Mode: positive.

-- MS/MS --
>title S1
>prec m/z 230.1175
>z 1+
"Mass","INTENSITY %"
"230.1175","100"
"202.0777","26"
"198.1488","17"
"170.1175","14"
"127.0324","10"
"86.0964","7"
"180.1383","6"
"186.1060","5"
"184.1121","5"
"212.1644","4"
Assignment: Ion formula probably C14H16NO2+. Retention time: 2.4 min.

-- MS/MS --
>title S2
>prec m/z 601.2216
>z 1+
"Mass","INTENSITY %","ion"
"202.0777","100",""
"312.1054","79","C12H19NNaO7+"
"203.0804","14",""
"203.0860","9","C16H11+"
"508.8884","4",""
"338.1646","4",""
"101.0201","3",""
"485.3939","3",""
"579.6141","3",""
"524.1790","3",""
Assignment: C24H38N2NaO14+; most likely C12H19NO7 as [2M+Na]+. No structure assigned. Another ion of the same compound would help confirm this. (p = 0.71). Retention time: 2.6 min.

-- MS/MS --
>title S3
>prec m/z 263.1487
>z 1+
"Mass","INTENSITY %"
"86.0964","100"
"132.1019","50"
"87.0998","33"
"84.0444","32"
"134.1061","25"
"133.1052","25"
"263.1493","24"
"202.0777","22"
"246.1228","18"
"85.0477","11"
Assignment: Precursor loses NH3 to 246.1228, C5H7NO3 to 134.1061. Low-mass fragments fit 132.1019 C6H14NO2+, 86.0964 C5H12N+, 84.0444 C4H6NO+. Retention time: 2.6 min.

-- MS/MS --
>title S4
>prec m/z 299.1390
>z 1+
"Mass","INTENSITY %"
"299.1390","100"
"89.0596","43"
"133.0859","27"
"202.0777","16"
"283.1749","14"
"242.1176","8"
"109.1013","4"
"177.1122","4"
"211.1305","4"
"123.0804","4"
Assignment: Low-mass fragments fit 133.0859 C6H13O3+, 109.1013 C8H13+, 89.0596 C4H9O2+. Retention time: 2.6 min.

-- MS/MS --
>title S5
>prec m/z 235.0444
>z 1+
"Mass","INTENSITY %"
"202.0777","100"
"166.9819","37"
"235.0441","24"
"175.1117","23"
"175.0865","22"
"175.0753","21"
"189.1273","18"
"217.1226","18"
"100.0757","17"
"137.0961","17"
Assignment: Precursor loses C5H8 to 166.9819. Retention time: 2.7 min.

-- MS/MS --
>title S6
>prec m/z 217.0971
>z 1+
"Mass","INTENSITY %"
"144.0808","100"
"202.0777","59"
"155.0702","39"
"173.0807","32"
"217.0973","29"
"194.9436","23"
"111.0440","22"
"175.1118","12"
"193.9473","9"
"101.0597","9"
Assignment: Low-mass fragments fit 144.0808 C10H10N+, 111.0440 C6H7O2+, 101.0597 C5H9O2+. Retention time: 3.1 min.

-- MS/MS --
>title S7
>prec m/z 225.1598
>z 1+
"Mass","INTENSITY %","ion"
"225.1597","100","C12H21N2O2+ precursor"
"207.1491","35","C12H19N2O+ (H2O lost)"
"123.0552","19","C6H7N2O+"
"202.0777","17",""
"123.0804","7",""
"179.1066","7","C11H15O2+ (CH6N2 lost)"
"137.0961","6",""
"165.0910","6","C10H13O2+ (C2H8N2 lost)"
"95.0855","5","C7H11+"
"207.1016","5",""
Assignment: C12H21N2O2+; most likely C12H20N2O2 as [M+H]+. No structure assigned. (p = 0.85). Retention time: 3.3 min.

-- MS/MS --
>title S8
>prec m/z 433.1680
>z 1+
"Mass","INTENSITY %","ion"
"202.0777","100",""
"89.0597","85","C4H9O2+"
"433.1681","64","C17H30NaO11+ precursor"
"133.0858","40","C6H13O3+"
"203.0809","12",""
"177.1123","12","C8H17O4+"
"134.0893","11",""
"416.2573","10",""
"90.0631","10",""
"203.0860","8","C16H11+"
Assignment: C17H30NaO11+; most likely C17H30O11 as [M+Na]+. No structure assigned. Another ion of the same compound would help confirm this. (p = 0.74). Retention time: 3.4 min.

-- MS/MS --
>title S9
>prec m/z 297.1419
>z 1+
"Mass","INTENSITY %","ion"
"202.0777","100",""
"297.1426","50","C12H22N2NaO5+ precursor"
"223.0940","38","C10H16NaO4+ (C2H6N2O lost)"
"109.1011","20","C8H13+"
"95.0856","18","C7H11+"
"252.1209","16","C11H19NNaO4+ (CH3NO lost)"
"123.0804","15",""
"69.0699","14","C5H9+"
"125.0210","13","C4H6NaO3+"
"279.2321","13",""
Assignment: C12H22N2NaO5+; most likely C12H22N2O5 as [M+Na]+. No structure assigned. Likely class: Carboxylic acids and derivatives. A better scan would help confirm this. (p = 0.89). Retention time: 3.4 min.

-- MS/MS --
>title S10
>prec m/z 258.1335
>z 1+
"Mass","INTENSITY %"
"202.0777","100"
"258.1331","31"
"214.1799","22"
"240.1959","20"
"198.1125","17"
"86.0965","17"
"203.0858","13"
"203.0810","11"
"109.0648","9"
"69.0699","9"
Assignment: Ion formula probably C12H20NO5+. Retention time: 3.4 min.

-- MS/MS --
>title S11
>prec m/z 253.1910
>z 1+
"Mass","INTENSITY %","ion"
"253.1911","100","C14H25N2O2+ precursor"
"202.0777","50",""
"235.1441","19",""
"235.1330","17",""
"123.0804","17",""
"235.1807","14","C14H23N2O+ (H2O lost)"
"95.0855","13","C7H11+"
"193.1225","11","C12H17O2+ (C2H8N2 lost)"
"175.1118","11","C12H15O+ (C2H10N2O lost)"
"109.1011","11","C8H13+"
Assignment: Ion formula probably C14H25N2O2+. Another ion of the same compound would help confirm this. (p = 0.87). Retention time: 4.0 min.

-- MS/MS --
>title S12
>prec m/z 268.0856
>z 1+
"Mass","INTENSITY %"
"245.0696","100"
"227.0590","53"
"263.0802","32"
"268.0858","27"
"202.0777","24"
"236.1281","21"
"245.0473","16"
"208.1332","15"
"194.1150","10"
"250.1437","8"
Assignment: No confident match or formula. Retention time: 4.9 min.

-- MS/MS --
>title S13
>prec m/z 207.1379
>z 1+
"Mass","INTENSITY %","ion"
"207.1379","100","C13H19O2+ precursor"
"149.0961","37","C10H13O+ (C3H6O lost)"
"202.0777","28",""
"189.1274","18","C13H17O+ (H2O lost)"
"165.1274","16","C11H17O+ (C2H2O lost)"
"147.1168","16","C11H15+ (C2H4O2 lost)"
"161.0961","16","C11H13O+ (C2H6O lost)"
"119.0855","15","C9H11+ (C4H8O2 lost)"
"189.0910","13",""
"133.1012","12","C10H13+ (C3H6O2 lost)"
Assignment: C13H19O2+; most likely C13H18O2 as [M+H]+. No structure assigned. (p = 0.77). Retention time: 5.0 min.
Possible structures for C13H18O2 [M+H]+ (probability): 0.07 4-Oxo-b-ionone, CC(=O)C=CC1=C(C)C(=O)CCC1(C)C; 0.06 CC1=CCC2(O1)C(C)=CC(=O)CC2(C)C; 0.05 3,5,5-trimethyl-4-[(E)-3-oxobut-1-enyl]cyclohex-3-en-1-one, CC(=O)C=CC1=C(C)CC(=O)CC1(C)C; 0.82 other

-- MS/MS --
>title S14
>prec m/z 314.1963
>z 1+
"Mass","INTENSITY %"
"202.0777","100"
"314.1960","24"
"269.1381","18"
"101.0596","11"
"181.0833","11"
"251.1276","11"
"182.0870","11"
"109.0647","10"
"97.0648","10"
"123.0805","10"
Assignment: Ion formula probably C16H28NO5+. Retention time: 5.0 min.

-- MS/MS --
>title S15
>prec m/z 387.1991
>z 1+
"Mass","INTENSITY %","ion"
"387.1993","100","C17H32NaO8+ precursor"
"255.1202","50","C11H20NaO5+"
"183.0627","35","C7H12NaO4+"
"123.0416","33","C5H8NaO2+"
"202.0777","20",""
"181.0833","17","C8H14NaO3+"
"195.0991","16","C9H16NaO3+"
"197.0785","13","C8H14NaO4+"
"137.0570","7","C6H10NaO2+"
"123.0803","7",""
Assignment: C17H32NaO8+; most likely C17H32O8 as [M+Na]+. No structure assigned. (p = 0.78). Retention time: 5.5 min.

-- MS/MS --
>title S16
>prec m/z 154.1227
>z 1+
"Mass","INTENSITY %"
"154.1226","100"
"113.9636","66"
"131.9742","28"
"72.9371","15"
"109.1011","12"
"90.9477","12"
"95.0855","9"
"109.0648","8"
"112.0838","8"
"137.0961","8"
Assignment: Ion formula probably C9H16NO+. Retention time: 5.5 min.

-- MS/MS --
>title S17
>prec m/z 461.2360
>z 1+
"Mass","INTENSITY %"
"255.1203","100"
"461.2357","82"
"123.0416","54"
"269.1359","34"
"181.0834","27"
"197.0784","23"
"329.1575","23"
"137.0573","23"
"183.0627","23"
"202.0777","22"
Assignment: Unassigned. Retention time: 5.6 min.

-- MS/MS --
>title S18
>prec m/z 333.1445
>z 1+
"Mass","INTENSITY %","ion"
"273.1233","100","C15H17N2O3+ (C2H4O2 lost)"
"301.1183","94","C16H17N2O4+ (CH4O lost)"
"202.0777","84",""
"333.1447","46","C17H21N2O5+ precursor"
"255.1128","27","C15H15N2O2+ (C2H6O3 lost)"
"283.1077","26","C16H15N2O3+ (CH6O2 lost)"
"97.0647","19","C6H9O+"
"123.0803","13",""
"315.1341","12","C17H19N2O4+ (H2O lost)"
"109.0648","12","C7H9O+"
Assignment: Ion formula probably C17H21N2O5+. The call may need more than this one scan. (p = 0.78). Retention time: 5.7 min.

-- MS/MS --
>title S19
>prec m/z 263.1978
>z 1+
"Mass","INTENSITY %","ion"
"263.1979","100","C13H23N6+ precursor"
"207.1352","96","C9H15N6+ (C4H8 lost)"
"202.0777","8",""
"125.0821","6","C5H9N4+"
"148.0869","3",""
Assignment: C13H23N6+; most likely C13H22N6 as [M+H]+. No structure assigned. Likely class: Triazines. A better scan would help confirm this. (p = 0.87). Retention time: 5.8 min.
Possible structures for C13H22N6 [M+H]+ (probability): 0.13 CC(C)(C)Nc1nc(NC2CC2)nc(NC2CC2)n1 (in silico); 0.87 other

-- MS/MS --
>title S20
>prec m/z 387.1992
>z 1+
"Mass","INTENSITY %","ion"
"387.1996","100","C17H32NaO8+ precursor"
"123.0416","85","C5H8NaO2+"
"202.0777","51",""
"255.1203","44","C11H20NaO5+"
"197.0784","43","C8H14NaO4+"
"137.0573","27","C6H10NaO2+"
"183.0628","24","C7H12NaO4+"
"181.0835","24","C8H14NaO3+"
"271.1151","21","C11H20NaO6+"
"259.0851","15",""
Assignment: C17H32NaO8+; most likely C17H32O8 as [M+Na]+. No structure assigned. (p = 0.75). Retention time: 6.6 min.

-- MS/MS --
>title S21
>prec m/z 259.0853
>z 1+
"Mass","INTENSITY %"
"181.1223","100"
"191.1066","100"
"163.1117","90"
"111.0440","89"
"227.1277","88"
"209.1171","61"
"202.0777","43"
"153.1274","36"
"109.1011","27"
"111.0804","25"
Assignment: Low-mass fragments fit 111.0804 C7H11O+, 111.0440 C6H7O2+, 109.1011 C8H13+. Retention time: 6.6 min.

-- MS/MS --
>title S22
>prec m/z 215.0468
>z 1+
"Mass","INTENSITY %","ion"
"123.0804","100",""
"215.0468","87","C9H12O4P+ precursor"
"175.0155","83","C6H8O4P+ (C3H4 lost)"
"202.0777","82",""
"187.0154","75","C7H8O4P+ (C2H4 lost)"
"95.0855","67","C7H11+"
"97.0648","60","C6H9O+"
"121.1011","34",""
"81.0699","32","C6H9+"
"187.1229","27",""
Assignment: Ion formula probably C9H12O4P+. The call may need more than this one scan. (p = 0.78). Retention time: 6.9 min.

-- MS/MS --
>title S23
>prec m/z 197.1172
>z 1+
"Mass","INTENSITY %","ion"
"197.1172","100","C11H17O3+ precursor"
"179.1066","90","C11H15O2+ (H2O lost)"
"137.0961","71",""
"123.0804","70",""
"95.0855","43","C7H11+"
"109.1011","39","C8H13+ (C3H4O3 lost)"
"139.0753","38","C8H11O2+ (C3H6O lost)"
"135.1168","31","C10H15+ (CH2O3 lost)"
"107.0855","31","C8H11+ (C3H6O3 lost)"
"133.1011","29","C10H13+ (CH2O2 + H2O lost)"
Assignment: C11H17O3+; most likely C11H16O3 as [M+H]+. No structure assigned. (p = 0.77). Retention time: 7.6 min.
Possible structures for C11H16O3 [M+H]+ (probability): 0.15 Loliolide, CC1(C)CC(O)CC2(C)OC(=O)C=C12; 0.85 other

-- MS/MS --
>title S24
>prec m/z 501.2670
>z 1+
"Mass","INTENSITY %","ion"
"501.2667","100","C23H42NaO10+ precursor"
"123.0416","84","C5H8NaO2+"
"202.0777","80",""
"255.1202","57","C11H20NaO5+"
"181.0835","50","C8H14NaO3+"
"197.0784","33","C8H14NaO4+"
"137.0573","31","C6H10NaO2+"
"195.0991","29","C9H16NaO3+"
"97.0648","25","C6H9O+"
"295.1518","25","C14H24NaO5+"
Assignment: Ion formula probably C23H42NaO10+. (p = 0.61). Retention time: 7.9 min.

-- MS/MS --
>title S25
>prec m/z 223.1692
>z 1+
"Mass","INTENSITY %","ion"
"205.1223","100",""
"123.0804","70",""
"95.0855","60","C7H11+"
"121.1011","58",""
"107.0855","58","C8H11+"
"163.1117","55","C11H15O+ (C3H8O lost)"
"81.0699","54","C6H9+"
"109.1011","51","C8H13+"
"177.1274","50","C12H17O+ (C2H6O lost)"
"202.0777","48",""
Assignment: Composition C14H23O2+; not identified further. (p = 0.99). Retention time: 8.0 min.

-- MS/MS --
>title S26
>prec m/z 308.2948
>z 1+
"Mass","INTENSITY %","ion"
"308.2948","100","C20H38NO+ precursor"
"202.0777","15",""
"85.0648","13","C5H9O+"
"95.0855","12","C7H11+"
"109.1011","11","C8H13+"
"123.0804","11",""
"81.0699","8","C6H9+"
"125.0961","7",""
"97.0648","7","C6H9O+"
"291.1955","7",""
Assignment: Ion formula probably C20H38NO+. (p = 0.65). Retention time: 8.9 min.

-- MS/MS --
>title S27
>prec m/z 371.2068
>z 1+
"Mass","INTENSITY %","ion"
"268.2635","100",""
"113.0597","39","C6H9O2+"
"227.1278","27","C12H19O4+"
"202.0777","27",""
"109.1011","19","C8H13+"
"123.0416","18",""
"95.0855","17","C7H11+"
"123.0804","16",""
"163.1117","15","C11H15O+"
"191.1067","15","C12H15O2+"
Assignment: C19H31O7+; most likely C19H30O7 as [M+H]+. No structure assigned. Another ion of the same compound would help confirm this. (p = 0.74). Retention time: 9.0 min.

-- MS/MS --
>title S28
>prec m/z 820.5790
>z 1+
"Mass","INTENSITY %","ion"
"820.5778","100","C43H82NO13+ precursor"
"313.2737","42","C19H37O3+"
"658.5252","26","C37H72NO8+"
"229.1434","25","C12H21O4+"
"467.3732","16","C28H51O5+"
"97.0647","13","C6H9O+"
"109.1011","12","C8H13+"
"202.0777","12",""
"160.1332","11","C8H18NO2+"
"123.0804","10",""
Assignment: A weak lead: Hex2Cer 31:1;O2, C43H81NO13, [M+H]+. (p = 0.51). Retention time: 9.9 min.

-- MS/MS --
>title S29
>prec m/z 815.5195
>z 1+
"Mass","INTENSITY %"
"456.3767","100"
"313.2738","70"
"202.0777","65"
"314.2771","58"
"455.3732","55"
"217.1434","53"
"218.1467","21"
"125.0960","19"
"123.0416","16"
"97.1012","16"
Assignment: Low-mass fragments fit 97.1012 C7H13+. Retention time: 10.1 min.

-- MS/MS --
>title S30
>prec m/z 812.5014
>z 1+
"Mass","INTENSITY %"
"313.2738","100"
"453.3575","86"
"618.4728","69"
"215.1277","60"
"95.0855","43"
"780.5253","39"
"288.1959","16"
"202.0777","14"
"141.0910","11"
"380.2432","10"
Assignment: Low-mass fragments fit 141.0910 C8H13O2+, 95.0855 C7H11+. Retention time: 10.3 min.

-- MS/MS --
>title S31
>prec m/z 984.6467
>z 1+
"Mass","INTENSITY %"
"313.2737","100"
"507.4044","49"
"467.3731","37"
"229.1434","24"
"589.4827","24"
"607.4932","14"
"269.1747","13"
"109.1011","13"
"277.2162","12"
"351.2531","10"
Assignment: Low-mass fragments fit 109.1011 C8H13+. Retention time: 10.5 min.

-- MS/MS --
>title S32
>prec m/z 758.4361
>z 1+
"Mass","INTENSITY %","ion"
"313.2737","100","C19H37O3+"
"497.3837","83","C29H53O6+"
"259.1540","65","C13H23O5+"
"202.0777","27",""
"139.1117","23","C9H15O+"
"95.0855","20","C7H11+"
"121.1011","15",""
"109.1011","14","C8H13+"
"81.0699","14","C6H9+"
"97.0647","13","C6H9O+"
Assignment: Ion formula probably C35H68NO14S+. Another ion of the same compound would help confirm this. (p = 0.68). Retention time: 10.5 min.

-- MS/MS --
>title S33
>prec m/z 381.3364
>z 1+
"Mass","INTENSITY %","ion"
"364.3293","100",""
"109.1011","93","C8H13+"
"95.0855","57","C7H11+"
"69.0699","50","C5H9+"
"123.1168","44",""
"83.0855","37","C6H11+"
"110.1045","36",""
"97.0648","33","C6H9O+"
"202.0777","32",""
"97.1011","28","C7H13+"
Assignment: C24H45O3+; most likely C24H44O3 as [M+H]+. No structure assigned. (p = 0.82). Retention time: 11.1 min.

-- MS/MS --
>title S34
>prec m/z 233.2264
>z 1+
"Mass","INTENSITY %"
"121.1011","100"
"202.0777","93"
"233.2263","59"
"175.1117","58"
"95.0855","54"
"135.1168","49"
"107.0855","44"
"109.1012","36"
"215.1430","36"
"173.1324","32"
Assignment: Ion formula probably C17H29+. Retention time: 11.1 min.

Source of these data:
Source given for the study: environmental samples
Study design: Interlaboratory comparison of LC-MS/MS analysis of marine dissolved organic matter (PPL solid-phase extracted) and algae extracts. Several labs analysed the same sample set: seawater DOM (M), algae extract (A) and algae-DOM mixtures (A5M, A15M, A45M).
Method: laboratory 19
Material: algae extract
Extract: PPL solid-phase extraction
Title: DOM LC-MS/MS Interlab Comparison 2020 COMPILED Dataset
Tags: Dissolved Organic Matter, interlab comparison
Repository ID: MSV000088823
